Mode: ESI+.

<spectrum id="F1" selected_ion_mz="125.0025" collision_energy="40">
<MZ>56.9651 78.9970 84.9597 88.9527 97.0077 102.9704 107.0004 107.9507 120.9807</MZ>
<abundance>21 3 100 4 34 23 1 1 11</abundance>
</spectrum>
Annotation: Likely inorganic or metal-containing ion. Retention 3.5 min.

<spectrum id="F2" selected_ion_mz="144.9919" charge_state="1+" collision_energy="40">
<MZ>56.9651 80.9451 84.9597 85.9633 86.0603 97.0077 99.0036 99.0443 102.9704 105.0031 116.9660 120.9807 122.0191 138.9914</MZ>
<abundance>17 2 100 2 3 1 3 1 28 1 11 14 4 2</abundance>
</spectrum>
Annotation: Likely inorganic or metal-containing ion. The spectrum may be mixed. Retention 3.5 min.

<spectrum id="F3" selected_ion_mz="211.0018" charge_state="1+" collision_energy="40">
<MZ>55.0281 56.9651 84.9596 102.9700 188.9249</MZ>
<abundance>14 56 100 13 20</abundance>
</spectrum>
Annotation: Likely inorganic or metal-containing ion. The spectrum may be mixed. Retention 3.6 min.

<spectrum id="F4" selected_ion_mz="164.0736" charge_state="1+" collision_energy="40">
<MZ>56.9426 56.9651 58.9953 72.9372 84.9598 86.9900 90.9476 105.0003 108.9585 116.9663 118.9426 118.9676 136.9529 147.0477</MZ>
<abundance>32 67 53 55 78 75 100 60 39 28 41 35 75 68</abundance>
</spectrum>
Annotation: Composition C6H14NO2S+; not identified further. Some main peaks are unassigned, so the spectrum may be mixed. The spectrum may be mixed. Retention 3.7 min.

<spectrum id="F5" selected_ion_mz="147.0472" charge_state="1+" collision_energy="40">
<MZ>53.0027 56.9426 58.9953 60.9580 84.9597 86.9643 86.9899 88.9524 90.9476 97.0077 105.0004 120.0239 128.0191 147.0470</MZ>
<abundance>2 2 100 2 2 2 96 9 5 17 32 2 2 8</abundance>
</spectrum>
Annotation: C6H11O2S+; most likely C6H10O2S as [M+H]+. No structure assigned. Retention 3.7 min.
Assigned peaks: 58.9953 = C2H3S+ | 86.9899 = C3H3OS+ | 105.0004 = C3H5O2S+ | 147.0470 = C6H11O2S+ precursor
Chance of each structure for C6H10O2S [M+H]+: 3-propan-2-ylsulfanylprop-2-enoic acid, CC(C)SC=CC(=O)O, p=0.17 | 3-propylsulfanylprop-2-enoic acid, CCCSC=CC(=O)O, p=0.06 | not listed, p=0.77

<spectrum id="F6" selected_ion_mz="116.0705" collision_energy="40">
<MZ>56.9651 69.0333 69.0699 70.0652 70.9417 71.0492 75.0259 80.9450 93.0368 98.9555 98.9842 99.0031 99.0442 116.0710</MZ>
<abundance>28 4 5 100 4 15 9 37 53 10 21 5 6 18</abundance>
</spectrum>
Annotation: Best ion formula, uncertain: C5H10NO2+. Retention 3.8 min.

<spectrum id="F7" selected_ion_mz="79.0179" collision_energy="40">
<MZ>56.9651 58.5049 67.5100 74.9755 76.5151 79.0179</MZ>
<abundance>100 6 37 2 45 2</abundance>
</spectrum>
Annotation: Best ion formula, uncertain: C5H3O+. May be an in-source fragment. Some main peaks are unassigned, so the spectrum may be mixed. Retention 3.8 min.

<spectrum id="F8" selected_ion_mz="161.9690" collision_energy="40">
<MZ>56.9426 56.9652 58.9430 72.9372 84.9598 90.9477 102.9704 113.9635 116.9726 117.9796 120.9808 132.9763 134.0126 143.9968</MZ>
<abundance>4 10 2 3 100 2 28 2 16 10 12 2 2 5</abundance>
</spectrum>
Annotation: Likely inorganic or metal-containing ion. The spectrum may be mixed. Retention 3.9 min.

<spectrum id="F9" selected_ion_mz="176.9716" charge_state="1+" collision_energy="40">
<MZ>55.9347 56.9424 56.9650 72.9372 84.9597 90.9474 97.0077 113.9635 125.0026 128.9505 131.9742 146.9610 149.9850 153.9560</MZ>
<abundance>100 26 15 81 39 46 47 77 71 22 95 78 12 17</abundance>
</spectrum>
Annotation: Likely inorganic or metal-containing ion. The spectrum may be mixed. Retention 4.0 min.

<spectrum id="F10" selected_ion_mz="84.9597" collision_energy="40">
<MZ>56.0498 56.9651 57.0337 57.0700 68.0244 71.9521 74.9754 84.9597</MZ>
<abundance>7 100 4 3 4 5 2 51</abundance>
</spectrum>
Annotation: Likely inorganic or metal-containing ion. Retention 4.0 min.

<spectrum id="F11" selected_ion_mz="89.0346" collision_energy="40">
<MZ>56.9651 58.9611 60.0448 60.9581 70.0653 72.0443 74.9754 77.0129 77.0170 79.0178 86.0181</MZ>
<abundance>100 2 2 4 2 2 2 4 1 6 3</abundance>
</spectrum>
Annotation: Best ion formula, uncertain: C2H5N2O2+. Some main peaks are unassigned, so the spectrum may be mixed. The spectrum may be mixed. Retention 4.0 min.

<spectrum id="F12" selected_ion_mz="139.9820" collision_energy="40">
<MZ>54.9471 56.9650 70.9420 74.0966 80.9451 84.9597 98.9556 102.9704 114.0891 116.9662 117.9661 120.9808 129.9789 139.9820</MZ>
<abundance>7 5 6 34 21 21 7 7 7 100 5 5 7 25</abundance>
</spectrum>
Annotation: Likely inorganic or metal-containing ion. The spectrum may be mixed. Retention 4.0 min.

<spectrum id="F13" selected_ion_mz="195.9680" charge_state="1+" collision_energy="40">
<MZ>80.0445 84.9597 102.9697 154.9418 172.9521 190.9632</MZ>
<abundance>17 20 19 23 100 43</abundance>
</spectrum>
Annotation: Likely inorganic or metal-containing ion. Retention 4.0 min.

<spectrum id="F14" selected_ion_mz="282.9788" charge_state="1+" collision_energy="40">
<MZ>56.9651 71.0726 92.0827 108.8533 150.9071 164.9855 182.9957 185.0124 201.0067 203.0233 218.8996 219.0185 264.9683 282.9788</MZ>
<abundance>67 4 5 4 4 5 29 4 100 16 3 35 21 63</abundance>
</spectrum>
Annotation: Neutral losses: H2O to 264.9683, SO3 to 203.0233. Retention 4.1 min.

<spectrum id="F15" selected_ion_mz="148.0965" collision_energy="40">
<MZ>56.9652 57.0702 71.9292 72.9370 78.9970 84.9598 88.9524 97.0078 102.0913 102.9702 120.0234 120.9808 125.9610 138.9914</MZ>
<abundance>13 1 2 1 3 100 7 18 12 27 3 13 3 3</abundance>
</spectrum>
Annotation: Best ion formula, uncertain: C6H14NO3+. This spectrum alone may not be enough to confirm it. Some main peaks are unassigned, so the spectrum may be mixed. Retention 4.1 min.

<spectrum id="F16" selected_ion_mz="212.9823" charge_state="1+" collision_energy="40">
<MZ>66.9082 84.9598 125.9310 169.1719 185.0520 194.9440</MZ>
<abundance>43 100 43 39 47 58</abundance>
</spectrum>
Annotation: Likely inorganic or metal-containing ion. Retention 4.1 min.

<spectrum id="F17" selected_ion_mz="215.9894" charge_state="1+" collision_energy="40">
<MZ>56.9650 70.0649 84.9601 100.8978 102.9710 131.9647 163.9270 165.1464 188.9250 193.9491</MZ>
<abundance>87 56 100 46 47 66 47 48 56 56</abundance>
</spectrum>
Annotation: Likely inorganic or metal-containing ion. Retention 4.2 min.

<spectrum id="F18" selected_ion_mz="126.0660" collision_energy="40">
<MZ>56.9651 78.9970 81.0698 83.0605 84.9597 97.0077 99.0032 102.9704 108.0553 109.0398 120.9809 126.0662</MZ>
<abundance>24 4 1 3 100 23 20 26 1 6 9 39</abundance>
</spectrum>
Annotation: Best ion formula, uncertain: C5H8N3O+. Some main peaks are unassigned, so the spectrum may be mixed. The spectrum may be mixed. Retention 4.2 min.

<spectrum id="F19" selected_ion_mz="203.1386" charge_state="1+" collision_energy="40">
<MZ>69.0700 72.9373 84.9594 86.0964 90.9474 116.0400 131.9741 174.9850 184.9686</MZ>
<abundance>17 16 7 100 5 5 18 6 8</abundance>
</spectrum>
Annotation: Best ion formula, uncertain: C9H19N2O3+. Class: Carboxylic acids and derivatives. Retention 4.4 min.
Assigned peaks: 69.0700 = C5H9+ | 86.0964 = C5H12N+
Chance of each structure for C9H18N2O3 [M+H]+: Leu-ala, CC(C)CC(N)C(=O)NC(C)C(=O)O, p=0.17 | Ala-Ile, CCC(C)C(NC(=O)C(C)N)C(=O)O, p=0.09 | H-ile-ala-oh, CCC(C)C(N)C(=O)NC(C)C(=O)O, p=0.08 | not listed, p=0.66

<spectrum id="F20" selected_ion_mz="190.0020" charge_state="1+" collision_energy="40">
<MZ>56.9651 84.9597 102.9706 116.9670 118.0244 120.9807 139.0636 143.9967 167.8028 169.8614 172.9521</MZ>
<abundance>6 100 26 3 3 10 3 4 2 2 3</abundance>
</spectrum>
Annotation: Likely inorganic or metal-containing ion. Retention 4.5 min.

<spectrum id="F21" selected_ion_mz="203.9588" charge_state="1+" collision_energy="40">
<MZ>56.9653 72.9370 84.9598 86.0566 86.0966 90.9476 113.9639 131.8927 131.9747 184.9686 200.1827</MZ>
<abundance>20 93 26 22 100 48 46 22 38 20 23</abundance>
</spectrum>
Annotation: Likely inorganic or metal-containing ion. The spectrum may be mixed. Retention 4.5 min.

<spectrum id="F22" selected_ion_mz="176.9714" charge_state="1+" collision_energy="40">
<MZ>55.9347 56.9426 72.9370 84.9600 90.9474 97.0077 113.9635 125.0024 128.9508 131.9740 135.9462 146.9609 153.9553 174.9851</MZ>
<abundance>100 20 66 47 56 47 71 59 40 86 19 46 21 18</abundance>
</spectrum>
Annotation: Likely inorganic or metal-containing ion. The spectrum may be mixed. Retention 4.6 min.

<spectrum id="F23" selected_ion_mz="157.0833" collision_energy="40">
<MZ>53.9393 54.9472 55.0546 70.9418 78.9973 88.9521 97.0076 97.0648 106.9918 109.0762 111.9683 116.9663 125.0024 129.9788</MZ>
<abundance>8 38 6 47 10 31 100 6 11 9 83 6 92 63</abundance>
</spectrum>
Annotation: Best ion formula, uncertain: C6H14NaO3+. This spectrum alone may not be enough to confirm it. Some main peaks are unassigned, so the spectrum may be mixed. Retention 4.6 min.

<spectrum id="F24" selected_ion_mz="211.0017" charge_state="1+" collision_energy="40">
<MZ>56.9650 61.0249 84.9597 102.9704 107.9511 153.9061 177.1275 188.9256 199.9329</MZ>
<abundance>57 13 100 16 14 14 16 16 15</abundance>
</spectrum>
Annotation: Likely inorganic or metal-containing ion. The spectrum may be mixed. Retention 4.6 min.

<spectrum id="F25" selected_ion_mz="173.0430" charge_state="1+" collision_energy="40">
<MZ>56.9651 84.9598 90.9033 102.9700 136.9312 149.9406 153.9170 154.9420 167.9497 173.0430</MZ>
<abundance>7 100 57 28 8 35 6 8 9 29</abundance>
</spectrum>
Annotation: Composition C6H6N4NaO+; not identified further. This ion alone may not settle the call. Some main peaks are unassigned, so the spectrum may be mixed. Retention 4.7 min.

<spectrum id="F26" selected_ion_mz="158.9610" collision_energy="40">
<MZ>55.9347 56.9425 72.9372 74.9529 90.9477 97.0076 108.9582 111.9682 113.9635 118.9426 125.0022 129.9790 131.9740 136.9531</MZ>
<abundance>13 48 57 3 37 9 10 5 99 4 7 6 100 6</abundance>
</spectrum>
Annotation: Likely inorganic or metal-containing ion. Retention 4.7 min.

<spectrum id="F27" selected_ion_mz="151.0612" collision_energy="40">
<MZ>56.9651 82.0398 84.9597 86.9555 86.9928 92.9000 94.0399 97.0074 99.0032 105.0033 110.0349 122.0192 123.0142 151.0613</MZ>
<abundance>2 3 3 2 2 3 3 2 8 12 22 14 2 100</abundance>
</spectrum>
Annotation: Composition C6H7N4O+; not identified further. Retention 4.7 min.

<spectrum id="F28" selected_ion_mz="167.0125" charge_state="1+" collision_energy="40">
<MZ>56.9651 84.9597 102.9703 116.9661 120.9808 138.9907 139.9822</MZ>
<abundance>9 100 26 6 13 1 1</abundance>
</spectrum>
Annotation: Likely calcium adduct ion: CaC5H7N2O2+. The spectrum may be mixed. Retention 4.8 min.

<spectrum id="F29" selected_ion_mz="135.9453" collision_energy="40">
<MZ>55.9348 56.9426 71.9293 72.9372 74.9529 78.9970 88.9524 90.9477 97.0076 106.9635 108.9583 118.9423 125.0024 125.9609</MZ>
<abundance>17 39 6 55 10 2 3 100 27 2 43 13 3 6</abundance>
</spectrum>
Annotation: Likely inorganic or metal-containing ion. Retention 4.8 min.

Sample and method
Organism: Canis lupus familiaris
Mass spectrometer: Thermo Q Exactive Orbitrap
Material: serum
Sample metadata: chromatography: Reversed phase; ACE Excel 2 C18-PFP (100 x 2.1mm, 2um)
Project: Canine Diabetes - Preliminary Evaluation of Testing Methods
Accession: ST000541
